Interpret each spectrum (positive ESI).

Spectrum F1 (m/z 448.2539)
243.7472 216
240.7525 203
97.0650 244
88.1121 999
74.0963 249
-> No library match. No formula scored well. By mass alone: 97.0650 C6H9O+, 88.1121 C5H14N+, 74.0963 C4H12N+. The spectrum may be mixed. RT 1790 s. CE 30.

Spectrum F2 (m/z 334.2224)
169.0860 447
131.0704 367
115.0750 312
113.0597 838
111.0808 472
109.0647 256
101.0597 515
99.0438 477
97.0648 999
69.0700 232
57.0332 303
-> Likely formula C16H28O6 ([M+NH4]+, ion C16H32NO6+). (p = 0.77) The spectrum may be mixed. RT 1791 s. CE 30.
Peak formulas, by exact mass: 169.0860: C9H13O3+ (C7H19NO3 lost); 131.0704: C6H11O3+; 115.0750: C6H11O2+; 113.0597: C6H9O2+; 111.0808: C7H11O+; 109.0647: C7H9O+; 101.0597: C5H9O2+; 99.0438: C5H7O2+; 97.0648: C6H9O+; 69.0700: C5H9+; 57.0332: C3H5O+

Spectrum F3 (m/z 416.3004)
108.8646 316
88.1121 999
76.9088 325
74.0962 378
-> Best ion formula, uncertain: C22H42NO6+. This scan alone may not settle the call. (p = 0.83) The spectrum may be mixed. RT 1790 s. CE 30.
Peak formulas, by exact mass: 88.1121: C5H14N+; 74.0962: C4H12N+

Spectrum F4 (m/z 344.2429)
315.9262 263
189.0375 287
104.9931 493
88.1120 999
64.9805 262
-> Ion formula C18H34NO5+; adduct and structure open. This scan alone may not settle the call. Much of the strong signal is not assigned to this ion. The spectrum may be mixed. RT 1792 s. CE 30.

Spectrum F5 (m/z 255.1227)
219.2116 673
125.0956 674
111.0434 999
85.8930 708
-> Ion formula C13H19O5+; adduct and structure open. This scan alone may not settle the call. (p = 0.92) The spectrum may be mixed. RT 1790 s. CE 30.
Peak formulas, by exact mass: 125.0956: C8H13O+ (C5H6O4 lost); 111.0434: C6H7O2+ (C7H12O3 lost)

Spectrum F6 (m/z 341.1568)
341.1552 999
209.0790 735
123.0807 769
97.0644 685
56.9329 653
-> Likely formula C15H26O7 ([M+Na]+, ion C15H26NaO7+). Another ion of the same compound would help confirm this. (p = 0.70) The spectrum may be mixed. RT 1790 s. CE 30.
Peak formulas, by exact mass: 341.1552: precursor; 209.0790: C9H14NaO4+ (C6H12O3 lost); 123.0807: C8H11O+; 97.0644: C6H9O+

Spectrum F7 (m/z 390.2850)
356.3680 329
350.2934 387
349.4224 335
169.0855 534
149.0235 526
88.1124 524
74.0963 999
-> Best ion formula, uncertain: C20H40NO6+. This scan alone may not settle the call. (p = 0.83) The spectrum may be mixed. RT 1792 s. CE 30.
Peak formulas, by exact mass: 169.0855: C9H13O3+; 149.0235: C8H5O3+; 88.1124: C5H14N+; 74.0963: C4H12N+

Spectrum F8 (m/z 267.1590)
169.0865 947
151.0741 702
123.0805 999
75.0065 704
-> Best ion formula, uncertain: C15H23O4+. (p = 0.90) The spectrum may be mixed. RT 1790 s. CE 30.
Possible structures for C15H22O4 [M+H]+ (probability): CCC(C)(C)C(=O)OC1CC2CC1C1COC(=O)C21: 0.18; CCC(C)(C)C(=O)OC1CC2CC1C1C(=O)OCC21: 0.11; CCC(C)(C)C(=O)OC1C2CC3C1OC(=O)C3C2C: 0.07; not listed: 0.64
Peak formulas, by exact mass: 169.0865: C9H13O3+ (C6H10O lost); 123.0805: C8H11O+ (C7H12O3 lost)

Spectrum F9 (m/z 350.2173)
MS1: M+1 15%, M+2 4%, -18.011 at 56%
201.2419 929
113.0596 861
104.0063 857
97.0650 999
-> Best ion formula, uncertain: C16H32NO7+. This scan alone may not settle the call. (p = 0.77). RT 1791 s. CE 30.
Peak formulas, by exact mass: 113.0596: C6H9O2+; 97.0650: C6H9O+

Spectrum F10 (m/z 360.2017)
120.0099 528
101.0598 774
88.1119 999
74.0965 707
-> Best ion formula, uncertain: C17H30NO7+. This scan alone may not settle the call. (p = 0.83) The spectrum may be mixed. RT 1788 s. CE 30.
Peak formulas, by exact mass: 101.0598: C5H9O2+; 88.1119: C5H14N+; 74.0965: C4H12N+

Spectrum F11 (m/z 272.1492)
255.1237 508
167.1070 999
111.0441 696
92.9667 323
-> Best ion formula, uncertain: C13H22NO5+. (p = 0.79) The spectrum may be mixed. RT 1792 s. CE 30.
Peak formulas, by exact mass: 167.1070: C10H15O2+ (C3H7NO3 lost); 111.0441: C6H7O2+ (C7H15NO3 lost)

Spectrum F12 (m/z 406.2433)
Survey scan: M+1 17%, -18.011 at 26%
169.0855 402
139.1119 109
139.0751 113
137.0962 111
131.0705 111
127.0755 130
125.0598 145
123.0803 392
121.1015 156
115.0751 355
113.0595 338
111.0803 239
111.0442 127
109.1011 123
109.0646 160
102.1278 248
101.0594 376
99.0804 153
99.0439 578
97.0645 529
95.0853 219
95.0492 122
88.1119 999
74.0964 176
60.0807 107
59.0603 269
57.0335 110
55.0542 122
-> Best ion formula, uncertain: C19H36NO8+. (p = 0.76). RT 1789 s. CE 30.
Peak formulas, by exact mass: 169.0855: C9H13O3+; 139.1119: C9H15O+; 139.0751: C8H11O2+; 137.0962: C9H13O+; 131.0705: C6H11O3+; 127.0755: C7H11O2+; 125.0598: C7H9O2+; 123.0803: C8H11O+; 121.1015: C9H13+; 115.0751: C6H11O2+; 113.0595: C6H9O2+; 111.0803: C7H11O+; 111.0442: C6H7O2+; 109.1011: C8H13+; 109.0646: C7H9O+; 101.0594: C5H9O2+; 99.0804: C6H11O+; 99.0439: C5H7O2+; 97.0645: C6H9O+; 95.0853: C7H11+; 95.0492: C6H7O+; 57.0335: C3H5O+; 55.0542: C4H7+

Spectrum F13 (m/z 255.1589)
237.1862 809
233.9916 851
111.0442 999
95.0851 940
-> Best ion formula, uncertain: C14H23O4+. (p = 0.54) The spectrum may be mixed. RT 1788 s. CE 30.
Peak formulas, by exact mass: 111.0442: C6H7O2+ (C8H16O2 lost); 95.0851: C7H11+ (C7H12O4 lost)

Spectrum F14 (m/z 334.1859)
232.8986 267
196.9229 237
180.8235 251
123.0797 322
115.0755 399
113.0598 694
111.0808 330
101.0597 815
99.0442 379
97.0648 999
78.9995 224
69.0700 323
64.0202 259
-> Likely formula C15H24O7 ([M+NH4]+, ion C15H28NO7+). (p = 0.76) The spectrum may be mixed. RT 1789 s. CE 30.
Peak formulas, by exact mass: 123.0797: C8H11O+; 115.0755: C6H11O2+; 113.0598: C6H9O2+; 111.0808: C7H11O+; 101.0597: C5H9O2+; 99.0442: C5H7O2+; 97.0648: C6H9O+; 69.0700: C5H9+

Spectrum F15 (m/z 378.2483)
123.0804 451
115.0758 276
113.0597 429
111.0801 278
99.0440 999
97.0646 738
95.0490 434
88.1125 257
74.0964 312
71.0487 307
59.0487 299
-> Best ion formula, uncertain: C18H36NO7+. (p = 0.68) The spectrum may be mixed. RT 1790 s. CE 30.
Peak formulas, by exact mass: 123.0804: C8H11O+; 115.0758: C6H11O2+; 113.0597: C6H9O2+; 111.0801: C7H11O+; 99.0440: C5H7O2+; 97.0646: C6H9O+; 95.0490: C6H7O+; 88.1125: C5H14N+; 74.0964: C4H12N+; 71.0487: C4H7O+; 59.0487: C3H7O+

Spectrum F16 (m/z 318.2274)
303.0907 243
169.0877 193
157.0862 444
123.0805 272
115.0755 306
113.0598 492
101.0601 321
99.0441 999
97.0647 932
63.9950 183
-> Best ion formula, uncertain: C16H32NO5+. (p = 0.83) The spectrum may be mixed. RT 1790 s. CE 30.
Peak formulas, by exact mass: 157.0862: C8H13O3+ (C8H19NO2 lost); 123.0805: C8H11O+ (C8H21NO4 lost); 115.0755: C6H11O2+; 113.0598: C6H9O2+; 101.0601: C5H9O2+; 99.0441: C5H7O2+; 97.0647: C6H9O+; 63.9950: C4O+•

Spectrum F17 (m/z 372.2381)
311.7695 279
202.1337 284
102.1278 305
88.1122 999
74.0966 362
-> Best ion formula, uncertain: C19H34NO6+. Another ion of the same compound would help confirm this. (p = 0.78) The spectrum may be mixed. RT 1792 s. CE 30.
Peak formulas, by exact mass: 102.1278: C6H16N+; 88.1122: C5H14N+; 74.0966: C4H12N+

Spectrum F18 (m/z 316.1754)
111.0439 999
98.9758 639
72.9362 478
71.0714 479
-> Best ion formula, uncertain: C15H26NO6+. This scan alone may not settle the call. The spectrum may be mixed. RT 1790 s. CE 30.

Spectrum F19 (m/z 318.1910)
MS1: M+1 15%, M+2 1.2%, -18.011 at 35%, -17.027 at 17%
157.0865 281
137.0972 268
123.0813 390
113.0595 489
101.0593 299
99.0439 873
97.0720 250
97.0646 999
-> Best ion formula, uncertain: C15H28NO6+. (p = 0.87). RT 1791 s. CE 30.
Peak formulas, by exact mass: 157.0865: C8H13O3+ (C7H15NO3 lost); 113.0595: C6H9O2+; 101.0593: C5H9O2+; 99.0439: C5H7O2+; 97.0646: C6H9O+

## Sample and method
Species: Caenorhabditis elegans
Instrument: Thermo Orbitrap ID-X Tribrid
Study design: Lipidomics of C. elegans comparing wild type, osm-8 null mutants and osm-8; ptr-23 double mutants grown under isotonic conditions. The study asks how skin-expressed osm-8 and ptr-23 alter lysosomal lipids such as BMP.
Material: whole worms (day 1 adults)
Genotype: wild type
Medium: NGM plates with OP50, 51 mM NaCl
Method: positive mode lipidomics, C18
Time: day 1 adult
Project: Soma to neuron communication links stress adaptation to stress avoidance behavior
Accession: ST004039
